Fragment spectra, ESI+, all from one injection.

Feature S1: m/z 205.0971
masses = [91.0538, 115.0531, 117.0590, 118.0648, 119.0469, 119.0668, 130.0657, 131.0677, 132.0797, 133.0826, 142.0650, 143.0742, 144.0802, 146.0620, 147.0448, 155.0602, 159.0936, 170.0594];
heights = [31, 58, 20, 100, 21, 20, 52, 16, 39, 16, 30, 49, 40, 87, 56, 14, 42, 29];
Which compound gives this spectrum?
[M+H]+ of C11H12N2O2, probably Tryptophan, NC(Cc1c[nH]c2ccccc12)C(=O)O. RT 1.2 min.
Fragment ions: m/z 170.0594 C11H8NO+ (H2O + NH3 lost); m/z 155.0602 C10H7N2+ (CH6O2 lost); m/z 147.0448 C9H7O2+ (C2H6N2 lost); m/z 144.0802 C10H10N+ (CH3NO2 lost); m/z 142.0650 C10H8N+ (CH5NO2 lost); m/z 132.0797 C9H10N+ (C2H3NO2 lost); m/z 130.0657 C9H8N+ indolylmethyl (quinolinium); m/z 118.0648 C8H8N+ (C3H5NO2 lost); m/z 115.0531 C9H7+ (C2H6N2O2 lost); m/z 91.0538 C7H7+ (C4H6N2O2 lost)
Chance of each structure for C11H12N2O2 [M+H]+: Tryptophan, NC(Cc1c[nH]c2ccccc12)C(=O)O (0.80); other (0.20)

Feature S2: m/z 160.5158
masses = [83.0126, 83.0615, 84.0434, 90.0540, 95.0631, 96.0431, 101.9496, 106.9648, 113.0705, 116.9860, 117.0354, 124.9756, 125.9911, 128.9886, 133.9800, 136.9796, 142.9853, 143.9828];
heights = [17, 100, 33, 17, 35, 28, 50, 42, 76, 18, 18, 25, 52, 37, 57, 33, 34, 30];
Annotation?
No confident formula. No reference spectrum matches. RT 0.3 min.

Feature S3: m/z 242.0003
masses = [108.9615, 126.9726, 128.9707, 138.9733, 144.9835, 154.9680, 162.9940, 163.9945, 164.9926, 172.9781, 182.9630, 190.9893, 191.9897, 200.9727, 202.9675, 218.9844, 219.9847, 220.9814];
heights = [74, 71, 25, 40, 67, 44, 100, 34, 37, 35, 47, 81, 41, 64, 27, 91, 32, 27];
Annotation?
Reads as inorganic or metal-containing ion. RT 0.2 min.

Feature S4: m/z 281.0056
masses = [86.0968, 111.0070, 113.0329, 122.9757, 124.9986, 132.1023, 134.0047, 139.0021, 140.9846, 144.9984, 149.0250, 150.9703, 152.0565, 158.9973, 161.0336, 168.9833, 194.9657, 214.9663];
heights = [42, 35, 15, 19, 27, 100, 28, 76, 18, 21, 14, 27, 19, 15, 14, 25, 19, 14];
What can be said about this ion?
No confident formula. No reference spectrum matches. RT 0.4 min.

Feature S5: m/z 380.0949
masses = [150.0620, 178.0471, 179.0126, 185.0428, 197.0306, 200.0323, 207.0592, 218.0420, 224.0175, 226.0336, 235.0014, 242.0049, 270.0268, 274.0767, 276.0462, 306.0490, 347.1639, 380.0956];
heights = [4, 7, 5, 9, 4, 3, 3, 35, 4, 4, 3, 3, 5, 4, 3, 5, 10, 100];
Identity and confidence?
Ion formula probably C15H19NNaO9+. RT 2.7 min.
Fragment ions: m/z 380.0956 precursor; m/z 270.0268 C10H8NO8+ (C5H11NaO lost); m/z 218.0420 C9H9NNaO4+ (C6H10O5 lost); m/z 200.0323 C9H7NNaO3+ (C6H12O6 lost); m/z 197.0306 C5H9O8+ (C10H10NNaO lost); m/z 185.0428 C6H10NaO5+ (C9H9NO4 lost); m/z 178.0471 C7H9NNaO3+
Chance of each structure for C15H19NO9 [M+Na]+: cyclo-dopa 5-O-glucoside, O=C(O)C1Cc2cc(OC3OC(CO)C(O)C(O)C3O)c(O)cc2N1 (0.22); other (0.78)

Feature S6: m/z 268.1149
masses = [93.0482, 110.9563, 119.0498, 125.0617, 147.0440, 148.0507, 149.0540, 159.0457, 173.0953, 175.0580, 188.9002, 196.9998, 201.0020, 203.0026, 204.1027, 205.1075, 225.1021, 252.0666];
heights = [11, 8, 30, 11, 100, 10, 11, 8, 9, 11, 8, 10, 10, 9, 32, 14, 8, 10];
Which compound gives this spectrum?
No confident formula. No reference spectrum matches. RT 1.4 min.

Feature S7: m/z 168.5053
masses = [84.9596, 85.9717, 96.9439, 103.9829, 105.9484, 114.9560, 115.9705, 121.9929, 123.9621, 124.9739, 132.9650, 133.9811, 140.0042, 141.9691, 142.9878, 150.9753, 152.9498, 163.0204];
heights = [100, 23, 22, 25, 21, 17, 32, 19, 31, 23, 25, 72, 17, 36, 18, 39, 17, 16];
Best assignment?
Reads as inorganic or metal-containing ion. RT 0.3 min.

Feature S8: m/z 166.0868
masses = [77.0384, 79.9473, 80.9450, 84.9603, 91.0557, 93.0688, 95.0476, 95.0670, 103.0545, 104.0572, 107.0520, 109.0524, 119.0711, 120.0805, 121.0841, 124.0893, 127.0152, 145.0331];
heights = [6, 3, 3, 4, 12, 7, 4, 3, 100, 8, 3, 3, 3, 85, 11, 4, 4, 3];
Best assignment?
Tentatively Phenylalanine, NC(Cc1ccccc1)C(=O)O (C9H11NO2, [M+H]+). A better scan would help confirm this. RT 0.5 min.
Fragment ions: m/z 120.0805 C8H10N+ (CH2O2 lost); m/z 103.0545 C8H7+ (CH5NO2 lost); m/z 93.0688 C7H9+ (C2H3NO2 lost); m/z 77.0384 C6H5+ (C3H7NO2 lost)
Chance of each structure for C9H11NO2 [M+H]+: Phenylalanine, NC(Cc1ccccc1)C(=O)O (0.63); other (0.37)

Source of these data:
Organism: Bacillus pumilus with Zea mays
Acquired on: maXis
Preparation in this study: Rhizosphere extracted with 80% methanol; maXis QTOF, C18 column, positive mode, 5 µL injection.
Sample metadata: material: maize rhizosphere; treatment: Bacillus pumilus inoculation; extract: 80% methanol; method: C18 column, positive mode, maXis
Data set: 2015 10 05 BacilliInteractions
